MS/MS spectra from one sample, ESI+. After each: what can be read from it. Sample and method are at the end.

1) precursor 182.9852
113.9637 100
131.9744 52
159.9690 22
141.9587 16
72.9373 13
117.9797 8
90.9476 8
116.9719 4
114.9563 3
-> Reads as inorganic or metal-containing ion. tR 5.6 min.

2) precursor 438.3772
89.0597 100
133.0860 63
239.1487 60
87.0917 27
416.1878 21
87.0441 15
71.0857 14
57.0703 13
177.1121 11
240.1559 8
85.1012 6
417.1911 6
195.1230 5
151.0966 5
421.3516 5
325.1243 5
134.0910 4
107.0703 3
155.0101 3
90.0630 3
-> Likely formula C23H48O6 ([M+NH4]+, ion C23H52NO6+). Class: Organooxygen compounds. tR 5.6 min.
Structure candidates for C23H48O6 [M+NH4]+, most likely first: 2-[2-[2-[2-(2-tridecoxyethoxy)ethoxy]ethoxy]ethoxy]ethanol, CCCCCCCCCCCCCOCCOCCOCCOCCOCCO: 0.13 | CCCCCCCCCCCC(C)OCCOCCOCCOCCOCCO (in silico): 0.08 | CCCCCCCC(CCCCC)OCCOCCOCCOCCOCCO: 0.03 | not listed: 0.76
Fragment ions: m/z 421.3516 C23H49O6+ (NH3 lost) | m/z 239.1487 C10H23O6+ | m/z 195.1230 C8H19O5+ | m/z 151.0966 C6H15O4+ | m/z 87.0441 C4H7O2+ | m/z 85.1012 C6H13+ | m/z 71.0857 C5H11+ | m/z 57.0703 C4H9+

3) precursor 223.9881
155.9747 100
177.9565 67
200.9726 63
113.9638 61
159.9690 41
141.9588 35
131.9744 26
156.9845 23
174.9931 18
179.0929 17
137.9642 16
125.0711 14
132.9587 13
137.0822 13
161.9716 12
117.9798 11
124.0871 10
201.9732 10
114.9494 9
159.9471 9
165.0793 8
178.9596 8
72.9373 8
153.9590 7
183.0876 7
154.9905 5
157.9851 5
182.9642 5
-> Reads as inorganic or metal-containing ion. tR 5.6 min.

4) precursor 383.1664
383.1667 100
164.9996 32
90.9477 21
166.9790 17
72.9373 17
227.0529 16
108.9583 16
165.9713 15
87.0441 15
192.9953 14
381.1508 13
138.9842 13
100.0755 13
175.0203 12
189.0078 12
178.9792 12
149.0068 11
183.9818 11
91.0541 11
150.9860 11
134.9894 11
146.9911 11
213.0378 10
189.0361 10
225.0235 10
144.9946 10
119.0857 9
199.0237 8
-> Reads as iron adduct ion (FeC14H35N2O4S+). tR 5.6 min.

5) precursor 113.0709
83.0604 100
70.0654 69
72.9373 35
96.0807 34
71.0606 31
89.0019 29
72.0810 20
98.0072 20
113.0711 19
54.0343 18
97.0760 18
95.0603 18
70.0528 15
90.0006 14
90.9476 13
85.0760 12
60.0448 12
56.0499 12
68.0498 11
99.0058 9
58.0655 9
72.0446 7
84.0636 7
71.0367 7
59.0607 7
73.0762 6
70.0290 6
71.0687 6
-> Likely formula C5H8N2O ([M+H]+, ion C5H9N2O+). tR 5.7 min.
Fragment ions: m/z 113.0711 C5H9N2O+ precursor | m/z 95.0603 C5H7N2+ (H2O lost) | m/z 85.0760 C4H9N2+ (CO lost) | m/z 83.0604 C4H7N2+ (CH2O lost) | m/z 72.0446 C3H6NO+ (C2H3N lost) | m/z 71.0606 C3H7N2+ (C2H2O lost) | m/z 70.0654 C4H8N+ (HNCO lost) | m/z 70.0290 C3H4NO+ (C2H5N lost) | m/z 68.0498 C4H6N+ (CH3NO lost) | m/z 60.0448 C2H6NO+ (C3H3N lost) | m/z 59.0607 C2H7N2+ (C3H2O lost) | m/z 58.0655 C3H8N+ (C2HNO lost) | m/z 56.0499 C3H6N+ (C2H3NO lost) | m/z 54.0343 C3H4N+ (C2H5NO lost)

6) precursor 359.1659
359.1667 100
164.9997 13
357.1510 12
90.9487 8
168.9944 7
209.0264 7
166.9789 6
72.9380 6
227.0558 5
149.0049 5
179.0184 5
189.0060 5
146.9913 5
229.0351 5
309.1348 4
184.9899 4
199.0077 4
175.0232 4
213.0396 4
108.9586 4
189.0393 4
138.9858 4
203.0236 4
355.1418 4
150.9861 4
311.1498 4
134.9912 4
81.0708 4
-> Reads as iron adduct ion (FeC17H34NOCl+). A better scan would help confirm this. tR 5.7 min.

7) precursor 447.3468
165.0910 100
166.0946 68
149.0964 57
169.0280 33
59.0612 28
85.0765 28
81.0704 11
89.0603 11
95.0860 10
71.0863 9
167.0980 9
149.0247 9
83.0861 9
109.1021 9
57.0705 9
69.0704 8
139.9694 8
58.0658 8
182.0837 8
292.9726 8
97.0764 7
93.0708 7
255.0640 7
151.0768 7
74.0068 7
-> Best ion formula, uncertain: C28H47O4+. tR 5.7 min.
Structure candidates for C28H46O4 [M+H]+, most likely first: Cc1c(C)c2c(c(C)c1OCCCC(=O)O)CCC(C)(CCCC(C)CCCC(C)C)O2: 0.07 | CCC(Oc1c(C)c(C)c2c(c1C)CCC(C)(CCCC(C)CCCC(C)C)O2)C(=O)O: 0.04 | Cc1c(C)c2c(c(C)c1O)CCC(C)(CCC(C)CCCC(C)CCCC(C)C(=O)O)O2 (in silico): 0.03 | not listed: 0.86
Fragment ions: m/z 165.0910 C10H13O2+ | m/z 149.0964 C10H13O+ | m/z 109.1021 C8H13+ | m/z 95.0860 C7H11+ | m/z 93.0708 C7H9+ | m/z 83.0861 C6H11+ | m/z 81.0704 C6H9+ | m/z 71.0863 C5H11+ | m/z 69.0704 C5H9+ | m/z 57.0705 C4H9+

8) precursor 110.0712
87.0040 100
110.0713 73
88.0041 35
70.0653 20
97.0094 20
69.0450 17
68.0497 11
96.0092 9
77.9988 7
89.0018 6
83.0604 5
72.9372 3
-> Composition C5H8N3+; not identified further. A better scan would help confirm this. Much of the strong signal is not assigned to this ion. tR 5.7 min.

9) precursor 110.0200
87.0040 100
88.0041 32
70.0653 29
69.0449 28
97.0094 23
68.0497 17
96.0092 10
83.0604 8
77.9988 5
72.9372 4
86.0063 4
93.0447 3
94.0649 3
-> Unknown. tR 5.7 min.

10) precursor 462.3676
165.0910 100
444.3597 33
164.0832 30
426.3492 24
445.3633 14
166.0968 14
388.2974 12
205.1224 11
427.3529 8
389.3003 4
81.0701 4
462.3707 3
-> Likely formula C29H48O4 ([M+H]+, ion C29H49O4+). The selected precursor is its M+1 isotope peak. tR 5.7 min.

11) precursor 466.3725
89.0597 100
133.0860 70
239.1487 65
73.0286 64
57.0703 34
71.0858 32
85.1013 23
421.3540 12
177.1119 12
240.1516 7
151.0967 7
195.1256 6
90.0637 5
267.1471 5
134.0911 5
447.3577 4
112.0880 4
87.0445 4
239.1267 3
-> Likely formula C24H48O7 ([M+NH4]+, ion C24H52NO7+). Class: Carboxylic acids and derivatives. A better scan would help confirm this. tR 5.7 min.
Structure candidates for C24H48O7 [M+NH4]+, most likely first: CCCCCCCCCCCCCC(=O)OCCOCCOCCOCCOCCO: 0.06 | CCCCCCCCCCCCCOCCOCCOCCOCCOCCOC=O (in silico): 0.05 | CCCCCCCCCCCCOCCOCCOCCOCCOCCOC(C)=O: 0.03 | not listed: 0.86
Fragment ions: m/z 421.3540 C23H49O6+ (CH3NO lost) | m/z 239.1487 C10H23O6+ | m/z 151.0967 C6H15O4+ | m/z 85.1013 C6H13+ | m/z 73.0286 C3H5O2+ | m/z 71.0858 C5H11+ | m/z 57.0703 C4H9+

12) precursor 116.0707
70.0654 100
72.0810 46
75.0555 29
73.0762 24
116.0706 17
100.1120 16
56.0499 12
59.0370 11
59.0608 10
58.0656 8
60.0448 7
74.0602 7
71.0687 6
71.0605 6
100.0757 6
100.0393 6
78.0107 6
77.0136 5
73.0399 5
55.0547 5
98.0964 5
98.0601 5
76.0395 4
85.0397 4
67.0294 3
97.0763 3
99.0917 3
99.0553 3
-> Likely Proline, O=C(O)C1CCCN1 (C5H9NO2, [M+H]+). tR 5.7 min.
Structure candidates for C5H9NO2 [M+H]+, most likely first: Proline, O=C(O)C1CCCN1: 0.71 | 2-(prop-1-enylamino)acetic acid, CC=CNCC(=O)O: 0.05 | not listed: 0.24
Fragment ions: m/z 116.0706 C5H10NO2+ precursor | m/z 100.0393 C4H6NO2+ (CH4 lost) | m/z 98.0601 C5H8NO+ (H2O lost) | m/z 76.0395 C2H6NO2+ (C3H4 lost) | m/z 74.0602 C3H8NO+ (C2H2O lost) | m/z 72.0810 C4H10N+ (CO2 lost) | m/z 70.0654 C4H8N+ pyrrolinium (proline/pyrrolidine immonium) | m/z 60.0448 C2H6NO+ (C3H4O lost) | m/z 58.0656 C3H8N+ (C2H2O2 lost) | m/z 56.0499 C3H6N+ (C2H4O2 lost) | m/z 55.0547 C4H7+ (CH3NO2 lost)

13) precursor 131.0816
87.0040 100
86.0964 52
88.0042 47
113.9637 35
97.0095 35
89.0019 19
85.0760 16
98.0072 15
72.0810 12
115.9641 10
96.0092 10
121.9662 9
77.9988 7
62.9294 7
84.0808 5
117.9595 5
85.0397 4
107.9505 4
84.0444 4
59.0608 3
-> Composition C5H11N2O2+; not identified further. A better scan would help confirm this. Much of the strong signal is not assigned to this ion. tR 5.8 min.

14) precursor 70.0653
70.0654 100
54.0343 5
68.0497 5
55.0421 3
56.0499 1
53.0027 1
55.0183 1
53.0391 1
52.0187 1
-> Likely formula C4H7N ([M+H]+, ion C4H8N+). tR 5.8 min.
Structure candidates for C4H7N [M+H]+, most likely first: 1-Pyrroline, C1=NCCC1: 0.15 | 2-methylcyclopropan-1-imine, CC1CC1=N: 0.04 | not listed: 0.81
Fragment ions: m/z 70.0654 C4H8N+ precursor | m/z 56.0499 C3H6N+ (CH2 lost) | m/z 54.0343 C3H4N+ (CH4 lost) | m/z 53.0391 C4H5+ (NH3 lost)

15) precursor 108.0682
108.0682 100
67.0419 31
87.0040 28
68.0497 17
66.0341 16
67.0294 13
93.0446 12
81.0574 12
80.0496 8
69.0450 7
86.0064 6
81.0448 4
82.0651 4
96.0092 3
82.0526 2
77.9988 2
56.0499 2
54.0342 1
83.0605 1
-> Precursor loses HCN to 81.0574. By mass alone: 93.0446 C5H5N2+, 81.0448 C4H5N2+, 80.0496 C5H6N+, 69.0450 C3H5N2+, 68.0497 C4H6N+, 67.0294 C3H3N2+, 66.0341 C4H4N+. tR 5.8 min.

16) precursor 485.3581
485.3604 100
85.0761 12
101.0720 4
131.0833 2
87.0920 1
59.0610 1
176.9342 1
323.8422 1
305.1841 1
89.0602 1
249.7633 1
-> Composition C29H50NaO4+; not identified further. Another ion of the same compound would help confirm this. tR 5.8 min.

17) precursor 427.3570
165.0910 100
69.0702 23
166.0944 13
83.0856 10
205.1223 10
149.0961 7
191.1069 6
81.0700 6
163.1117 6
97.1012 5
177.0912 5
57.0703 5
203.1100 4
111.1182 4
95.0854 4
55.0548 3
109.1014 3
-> Likely formula C29H46O2 ([M+H]+, ion C29H47O2+). Class: Prenol lipids. tR 5.8 min.
Structure candidates for C29H46O2 [M+H]+, most likely first: CC(C)=CCCC(C)=CCCC(C)CCCC1(C)CCc2c(C)c(O)c(C)c(C)c2O1: 0.49 | not listed: 0.51
Fragment ions: m/z 205.1223 C13H17O2+ | m/z 191.1069 C12H15O2+ | m/z 177.0912 C11H13O2+ | m/z 165.0910 C10H13O2+ | m/z 163.1117 C11H15O+ | m/z 149.0961 C10H13O+ | m/z 97.1012 C7H13+ | m/z 83.0856 C6H11+ | m/z 81.0700 C6H9+ | m/z 69.0702 C5H9+ | m/z 57.0703 C4H9+

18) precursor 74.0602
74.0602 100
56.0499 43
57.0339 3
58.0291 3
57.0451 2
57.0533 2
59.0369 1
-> Likely formula C3H7NO ([M+H]+, ion C3H8NO+). tR 5.8 min.
Structure candidates for C3H7NO [M+H]+, most likely first: Aminoacetone, CC(=O)CN: 0.42 | Acetone oxime, CC(C)=NO: 0.06 | N-Methylacetamide, CNC(C)=O: 0.03 | 3-Aminopropanal, NCCC=O: 0.03 | not listed: 0.46
Fragment ions: m/z 74.0602 C3H8NO+ precursor | m/z 58.0291 C2H4NO+ (CH4 lost) | m/z 57.0339 C3H5O+ (NH3 lost) | m/z 56.0499 C3H6N+ (H2O lost)

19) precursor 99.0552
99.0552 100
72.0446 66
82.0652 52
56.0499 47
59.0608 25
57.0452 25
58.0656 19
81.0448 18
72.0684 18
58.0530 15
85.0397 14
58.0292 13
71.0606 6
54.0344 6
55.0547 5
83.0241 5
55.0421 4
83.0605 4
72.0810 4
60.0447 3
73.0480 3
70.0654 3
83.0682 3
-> Likely formula C4H6N2O ([M+H]+, ion C4H7N2O+). tR 5.8 min.
Fragment ions: m/z 99.0552 C4H7N2O+ precursor | m/z 85.0397 C3H5N2O+ (CH2 lost) | m/z 83.0241 C3H3N2O+ (CH4 lost) | m/z 81.0448 C4H5N2+ (H2O lost) | m/z 72.0446 C3H6NO+ (HCN lost) | m/z 71.0606 C3H7N2+ (CO lost) | m/z 60.0447 C2H6NO+ (C2HN lost) | m/z 58.0292 C2H4NO+ (C2H3N lost) | m/z 57.0452 C2H5N2+ (C2H2O lost) | m/z 56.0499 C3H6N+ (HNCO lost) | m/z 54.0344 C3H4N+ (CH3NO lost)

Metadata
Organism: Mus musculus
MS platform: Q-Exactive
Preparation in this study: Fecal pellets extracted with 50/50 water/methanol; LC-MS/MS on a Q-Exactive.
Extract: 50/50 water/methanol
Material: feces
Latitude and longitude as deposited: 32.84 N, 117.26 W
Medium: high-fat diet
Cage: 1
Time: collection 16
Setting: In chamber
Treatment: intermittent hypoxia (IHH)
Dose: 8 weeks
Genotype: LDLR knockout
Study: Mouse Fecal Metabolites
Tags: Mouse, Fecal, Feces
Repository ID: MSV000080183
